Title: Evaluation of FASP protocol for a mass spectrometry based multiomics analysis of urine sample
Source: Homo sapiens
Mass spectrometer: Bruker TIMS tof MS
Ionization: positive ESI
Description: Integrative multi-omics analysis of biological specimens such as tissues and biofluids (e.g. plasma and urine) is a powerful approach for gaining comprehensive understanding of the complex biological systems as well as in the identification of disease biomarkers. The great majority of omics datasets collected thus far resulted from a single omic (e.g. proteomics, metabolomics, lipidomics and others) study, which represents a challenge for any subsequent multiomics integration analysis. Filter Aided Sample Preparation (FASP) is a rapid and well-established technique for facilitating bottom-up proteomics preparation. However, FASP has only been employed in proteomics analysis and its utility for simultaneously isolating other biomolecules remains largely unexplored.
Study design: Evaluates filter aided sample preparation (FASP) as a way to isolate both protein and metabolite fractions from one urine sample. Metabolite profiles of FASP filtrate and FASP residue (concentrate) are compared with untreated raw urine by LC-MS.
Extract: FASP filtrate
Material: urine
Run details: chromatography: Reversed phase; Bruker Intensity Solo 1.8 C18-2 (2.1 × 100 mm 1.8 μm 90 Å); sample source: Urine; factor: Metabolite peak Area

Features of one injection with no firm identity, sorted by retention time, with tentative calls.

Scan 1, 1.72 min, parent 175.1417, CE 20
very strong (>60%): m/z 70.064 [C4H8N+ loss of C4H11NO2], 84.080 [C5H10N+ loss of C3H9NO2]
strong (25-60%): m/z 43.018 [C2H3O+ loss of C6H16N2O], 43.028, 46.065 [C2H8N+ loss of C6H11NO2], 56.049 [C3H6N+ loss of C5H13NO2], 60.056, 68.049 [C4H6N+ loss of C4H13NO2]
medium (5-25%): m/z 43.034, 43.041, 43.056 [C3H7+ loss of C5H12N2O2], 56.054, 57.069 [C4H9+ loss of C4H10N2O2], 58.065 [C3H8N+ loss of C5H11NO2], 67.053 [C5H7+ loss of C3H12N2O2], 69.069 [C5H9+ loss of C3H10N2O2], 71.961, 175.142 [C8H19N2O2+ precursor]
Annotation?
Ion formula C8H19N2O2+; adduct and structure open. This scan alone may not settle the call. (p = 0.90)

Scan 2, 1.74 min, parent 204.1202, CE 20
very strong (>60%): m/z 60.080 [C3H10N+ loss of C6H8O4], 85.027 [C4H5O2+ loss of C5H13NO2]
medium (5-25%): m/z 43.017 [C2H3O+ loss of C7H15NO3], 57.033 [C3H5O+ loss of C6H13NO3], 58.064 [C3H8N+ loss of C6H10O4], 100.074 [C5H10NO+ loss of C4H8O3], 145.048 [C6H9O4+ loss of C3H9N], 204.121 [C9H18NO4+ precursor]
weak (<5%): m/z 86.030, 144.101 [C7H14NO2+ loss of C2H4O2]
Which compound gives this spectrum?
Tentatively Acetylcarnitine, CC(=O)OC(CC(=O)O)C[N+](C)(C)C or a related isomer (C9H18NO4, [M]+). (p = 0.67).
Chance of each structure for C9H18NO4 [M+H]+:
0.30 Acetylcarnitine, CC(=O)OC(CC(=O)O)C[N+](C)(C)C
0.70 something else

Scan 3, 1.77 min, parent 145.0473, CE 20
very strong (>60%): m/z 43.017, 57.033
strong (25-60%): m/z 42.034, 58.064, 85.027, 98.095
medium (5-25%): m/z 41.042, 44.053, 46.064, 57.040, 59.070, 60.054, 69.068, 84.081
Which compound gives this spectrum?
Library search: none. No confident formula. Precursor loses C2H4O2 to 85.027. Small ions: 69.068 C5H9+, 57.033 C3H5O+, 43.017 C2H3O+, 42.034 C2H4N+.

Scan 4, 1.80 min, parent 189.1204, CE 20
very strong (>60%): m/z 56.048 [C3H6N+ loss of C5H11NO3], 84.079 [C5H10N+ loss of C3H7NO3]
strong (25-60%): m/z 42.035 [C2H4N+ loss of C6H13NO3], 43.018 [C2H3O+ loss of C6H14N2O2], 43.028, 57.069 [C4H9+ loss of C4H8N2O3], 126.089 [C7H12NO+ loss of CH5NO2], 130.085 [C6H12NO2+ loss of C2H5NO]
medium (5-25%): m/z 55.017 [C3H3O+ loss of C5H14N2O2], 57.034 [C3H5O+ loss of C5H12N2O2], 60.054, 69.031 [C4H5O+ loss of C4H12N2O2], 83.049 [C5H7O+ loss of C3H10N2O2], 84.044 [C4H6NO+ loss of C4H11NO2], 117.054 [C5H9O3+ loss of C3H8N2], 130.048 [C5H8NO3+ loss of C3H9N], 144.110, 163.043
Which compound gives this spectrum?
Ion formula probably C8H17N2O3+. Likely class: Carboxylic acids and derivatives. (p = 0.87).
Chance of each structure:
0.21 N-alpha-acetyllysine, CC(=O)NC(CCCCN)C(=O)O as [M+H]+
0.07 1-acetylpiperidine-2-carboxylic acid, CC(=O)N1CCCCC1C(=O)O as [M+NH4]+
0.72 something else

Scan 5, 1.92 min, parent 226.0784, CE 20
very strong (>60%): m/z 112.048
strong (25-60%): m/z 42.032 [C2H4N+ loss of C7H8N2O4], 52.018 [C3H2N+ loss of C6H10N2O4], 53.038 [C4H5+ loss of C5H7N3O4], 126.053 [C6H8NO2+ loss of C3H4N2O2], 142.086 [C7H12NO2+ loss of C2N2O2], 147.054 [C8H7N2O+ loss of CH5NO3]
medium (5-25%): m/z 45.046, 46.065 [C2H8N+ loss of C7H4N2O4], 56.049 [C3H6N+ loss of C6H6N2O4], 84.079 [C5H10N+ loss of C4H2N2O4], 86.095, 92.050 [C6H6N+ loss of C3H6N2O4], 130.083, 134.056 [C3H8N3O3+ loss of C6H4O], 148.036 [C3H6N3O4+ loss of C6H6], 152.041, 169.099
Best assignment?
Ion formula C9H12N3O4+; adduct and structure open. This scan alone may not settle the call. (p = 0.94).
Chance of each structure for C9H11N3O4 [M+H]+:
0.08 N=c1ccn2c(n1)OC1C(CO)OC2C1O
0.07 N=c1ccn2c(n1)OCC1C(O)C(O)OC12
0.85 something else

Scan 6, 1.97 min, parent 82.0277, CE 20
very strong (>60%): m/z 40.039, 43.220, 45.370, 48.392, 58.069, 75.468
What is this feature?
Ion formula probably C4H4NO+. May be an in-source fragment. Much of the strong signal is not assigned to this ion.

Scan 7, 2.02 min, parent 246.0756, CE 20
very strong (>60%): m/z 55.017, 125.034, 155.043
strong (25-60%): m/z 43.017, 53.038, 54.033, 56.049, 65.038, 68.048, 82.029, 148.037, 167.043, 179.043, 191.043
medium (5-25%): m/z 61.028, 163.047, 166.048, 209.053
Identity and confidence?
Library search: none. No confident formula. Small ions: 61.028 C2H5O2+, 56.049 C3H6N+, 55.017 C3H3O+, 54.033 C3H4N+, 43.017 C2H3O+.

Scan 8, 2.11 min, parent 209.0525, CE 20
very strong (>60%): m/z 43.017 [C2H3O+ loss of C7H6N2O3], 55.017 [C3H3O+ loss of C6H6N2O3], 163.048 [C8H7N2O2+ loss of CH2O2]
strong (25-60%): m/z 54.033 [C3H4N+ loss of C6H5NO4], 82.028 [C4H4NO+ loss of C5H5NO3], 125.033 [C5H5N2O2+ loss of C4H4O2], 191.045 [C9H7N2O3+ loss of H2O]
medium (5-25%): m/z 42.033 [C2H4N+ loss of C7H5NO4], 52.017 [C3H2N+ loss of C6H7NO4], 53.001 [C3HO+ loss of C6H8N2O3], 53.039 [C4H5+ loss of C5H4N2O4], 55.039, 55.054, 65.039 [C5H5+ loss of C4H4N2O4], 70.027 [C3H4NO+ loss of C6H5NO3], 157.022 [C5H5N2O4+ loss of C4H4], 165.064 [C8H9N2O2+ loss of CO2], 167.042
Best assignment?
Ion formula probably C9H9N2O4+. (p = 0.52)

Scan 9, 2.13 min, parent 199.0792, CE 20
very strong (>60%): m/z 181.070 [C7H9N4O2+ loss of H2O]
strong (25-60%): m/z 56.048 [C3H6N+ loss of C4H5N3O3], 157.070 [C5H9N4O2+ loss of C2H2O]
medium (5-25%): m/z 43.017 [C2H3O+ loss of C5H8N4O2], 45.044, 55.028 [C2H3N2+ loss of C5H8N2O3], 58.028 [C2H4NO+ loss of C5H7N3O2], 67.027, 69.043 [C3H5N2+ loss of C4H6N2O3], 72.053, 81.069, 96.041, 102.064 [C3H8N3O+ loss of C4H3NO2], 124.049 [C5H6N3O+ loss of C2H5NO2], 129.075 [C4H9N4O+ loss of C3H2O2], 136.085, 157.091, 199.076
Annotation?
[M+H]+ of C7H10N4O3; best candidate, uncertain: 5-Acetylamino-6-amino-3-methyluracil, CC(=O)Nc1c(N)[nH]c(=O)n(C)c1=O. This scan alone may not settle the call. (p = 0.56).
Chance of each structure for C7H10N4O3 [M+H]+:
0.56 5-Acetylamino-6-amino-3-methyluracil, CC(=O)Nc1c(N)[nH]c(=O)n(C)c1=O
0.06 6-amino-5[N-methylformylamino]-1-methyluracil, CC(=O)Nc1c(O)nc(=O)n(C)c1N
0.04 6-Amino-5-formamido-1,3-dimethyluracil, Cn1c(N)c(NC=O)c(=O)n(C)c1=O
0.34 something else

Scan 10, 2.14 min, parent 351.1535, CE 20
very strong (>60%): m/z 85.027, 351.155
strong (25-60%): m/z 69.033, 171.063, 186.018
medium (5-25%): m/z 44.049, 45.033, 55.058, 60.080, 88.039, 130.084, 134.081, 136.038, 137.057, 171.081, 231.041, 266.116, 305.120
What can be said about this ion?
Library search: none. Tentative formulas, best first: C17H23N2O6+ (score 0.37, explains 83%). Small ions: 88.039 C3H6NO2+, 60.080 C3H10N+, 45.033 C2H5O+, 44.049 C2H6N+.

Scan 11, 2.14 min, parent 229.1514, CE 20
very strong (>60%): m/z 60.080 [C3H10N+ loss of C8H11NO3], 70.064 [C4H8N+ loss of C7H13NO3], 229.152 [C11H21N2O3+ precursor]
strong (25-60%): m/z 58.064 [C3H8N+ loss of C8H13NO3], 142.084 [C7H12NO2+ loss of C4H9NO]
medium (5-25%): m/z 59.072
Identity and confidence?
Ion formula probably C11H21N2O3+. (p = 0.65)

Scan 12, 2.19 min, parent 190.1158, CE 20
very strong (>60%): m/z 43.028, 144.112 [C6H14N3O+ loss of CH2O2]
strong (25-60%): m/z 43.017 [C2H3O+ loss of C5H13N3O2], 56.048 [C3H6N+ loss of C4H10N2O3], 60.055, 145.110, 190.117 [C7H16N3O3+ precursor]
medium (5-25%): m/z 41.039 [C3H5+ loss of C4H11N3O3], 44.049 [C2H6N+ loss of C5H10N2O3], 55.053 [C4H7+ loss of C3H9N3O3], 58.072, 59.047, 60.043 [C2H6NO+ loss of C5H10N2O2], 60.065, 65.037 [C5H5+ loss of C2H11N3O3], 85.083, 128.116 [C6H14N3+ loss of CH2O3], 145.049
Identity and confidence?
Ion formula probably C7H16N3O3+. This scan alone may not settle the call. (p = 0.84)

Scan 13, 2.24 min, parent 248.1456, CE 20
very strong (>60%): m/z 43.017 [C2H3O+], 60.080 [C3H10N+ loss of C8H12O5], 85.027 [C4H5O2+ loss of C7H17NO3]
strong (25-60%): m/z 44.049 [C2H6N+], 45.034 [C2H5O+], 58.995, 84.081 [C5H10N+ loss of C6H12O5], 248.145
medium (5-25%): m/z 44.978, 47.068, 56.049 [C3H6N+ loss of C8H16O5], 72.043 [C3H6NO+ loss of C8H16O4], 84.048, 103.036, 144.100 [C7H14NO2+ loss of C4H8O3], 158.026, 159.008, 186.018
Best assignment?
Tentatively the lipid CAR 4:0;O (C11H21NO5, [M+H]+). This scan alone may not settle the call. (p = 0.53)

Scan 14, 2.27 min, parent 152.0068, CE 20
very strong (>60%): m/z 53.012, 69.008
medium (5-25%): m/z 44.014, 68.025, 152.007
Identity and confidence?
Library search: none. No confident formula. Small ions: 69.008 C2HN2O+, 53.012 C2HN2+.

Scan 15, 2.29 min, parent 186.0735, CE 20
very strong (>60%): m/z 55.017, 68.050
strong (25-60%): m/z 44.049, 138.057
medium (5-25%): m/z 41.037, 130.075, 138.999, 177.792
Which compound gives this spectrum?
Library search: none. Tentative formulas, best first: C8H12NO4+ (score 0.31, explains 63%). Small ions: 55.017 C3H3O+, 44.049 C2H6N+, 41.037 C3H5+.

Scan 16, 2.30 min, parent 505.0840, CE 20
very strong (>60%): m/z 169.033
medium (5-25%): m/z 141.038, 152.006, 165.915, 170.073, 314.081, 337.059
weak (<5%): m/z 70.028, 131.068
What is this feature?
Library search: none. Tentative formulas, best first: C25H17N2O10+ (score 0.08, explains 84%).

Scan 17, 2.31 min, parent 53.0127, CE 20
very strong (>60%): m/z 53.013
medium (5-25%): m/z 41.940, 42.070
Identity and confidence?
Ion formula probably C2HN2+. May be an in-source fragment.

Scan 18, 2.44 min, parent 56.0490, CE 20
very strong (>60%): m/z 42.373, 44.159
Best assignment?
Ion formula probably C3H6N+. May be an in-source fragment. Much of the strong signal is not assigned to this ion.

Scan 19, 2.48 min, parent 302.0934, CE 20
very strong (>60%): m/z 82.028 [C4H4NO+], 126.054 [C6H8NO2+ loss of C5H8N2O5], 153.028 [C6H5N2O3+ loss of C5H11NO4]
strong (25-60%): m/z 54.033 [C3H4N+], 56.049 [C3H6N+], 73.027 [C3H5O2+], 85.029 [C4H5O2+], 86.059 [C4H8NO+], 88.037 [C3H6NO2+], 126.027, 127.039 [C6H7O3+ loss of C5H9N3O4], 153.040 [C4H9O6+ loss of C7H7N3O]
medium (5-25%): m/z 41.039 [C3H5+], 45.044, 46.029 [CH4NO+], 125.059 [C7H9O2+ loss of C4H7N3O5], 129.062, 139.047
What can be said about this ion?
Ion formula probably C11H16N3O7+. This scan alone may not settle the call. (p = 0.86).
Chance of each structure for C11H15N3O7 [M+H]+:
0.31 5-Carbamoylmethyl uridine, NC(=O)Cc1cn(C2OC(CO)C(O)C2O)c(=O)[nH]c1=O
0.04 O=CNCc1cn(C2OC(CO)C(O)C2O)c(=O)[nH]c1=O
0.65 something else

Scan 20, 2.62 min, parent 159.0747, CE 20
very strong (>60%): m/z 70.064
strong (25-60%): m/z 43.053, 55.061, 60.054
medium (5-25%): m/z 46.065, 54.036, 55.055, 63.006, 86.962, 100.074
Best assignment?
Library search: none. No confident formula. Small ions: 70.064 C4H8N+, 46.065 C2H8N+, 43.053 C3H7+.

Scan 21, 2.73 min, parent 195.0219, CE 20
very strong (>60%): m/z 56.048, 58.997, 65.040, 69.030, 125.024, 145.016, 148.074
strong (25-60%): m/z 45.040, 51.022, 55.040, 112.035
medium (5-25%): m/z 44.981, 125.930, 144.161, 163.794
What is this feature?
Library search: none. No confident formula. Small ions: 65.040 C5H5+.

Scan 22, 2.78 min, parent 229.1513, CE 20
very strong (>60%): m/z 229.152 [C11H21N2O3+ precursor]
strong (25-60%): m/z 70.064 [C4H8N+ pyrrolinium (proline/pyrrolidine immonium)], 142.084 [C7H12NO2+ loss of C4H9NO]
medium (5-25%): m/z 58.064 [C3H8N+ loss of C8H13NO3], 60.080 [C3H10N+ protonated trimethylamine]
weak (<5%): m/z 114.054 [C5H8NO2+ loss of C6H13NO], 124.074 [C7H10NO+ loss of C4H11NO2], 143.088, 170.081 [C8H12NO3+ loss of C3H9N]
Identity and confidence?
[M]+ of C11H21N2O3, probably Tmap, CC(C(=O)N1CCCC1C(=O)[O-])[N+](C)(C)C. Likely class: Carboxylic acids and derivatives. (p = 0.70).
Chance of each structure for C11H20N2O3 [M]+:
0.70 Tmap, CC(C(=O)N1CCCC1C(=O)[O-])[N+](C)(C)C
0.30 something else

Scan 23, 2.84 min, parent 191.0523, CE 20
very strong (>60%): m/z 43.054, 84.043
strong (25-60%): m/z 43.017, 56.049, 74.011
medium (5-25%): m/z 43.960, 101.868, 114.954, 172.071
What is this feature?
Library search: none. No confident formula. Small ions: 56.049 C3H6N+, 43.054 C3H7+, 43.017 C2H3O+.

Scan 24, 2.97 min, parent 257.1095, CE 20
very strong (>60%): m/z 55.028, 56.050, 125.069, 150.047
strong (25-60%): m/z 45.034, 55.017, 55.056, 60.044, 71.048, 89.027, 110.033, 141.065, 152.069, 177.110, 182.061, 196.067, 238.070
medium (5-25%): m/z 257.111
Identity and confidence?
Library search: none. No confident formula. Precursor loses C5H8O4 to 125.069. Small ions: 110.033 C4H4N3O+, 60.044 C2H6NO+, 56.050 C3H6N+, 55.028 C2H3N2+, 55.017 C3H3O+, 45.034 C2H5O+.

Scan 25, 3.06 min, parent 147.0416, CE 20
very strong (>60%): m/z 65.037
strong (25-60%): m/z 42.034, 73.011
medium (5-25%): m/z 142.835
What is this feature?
Ion formula probably C9H7O2+. This scan alone may not settle the call. Much of the strong signal is not assigned to this ion.
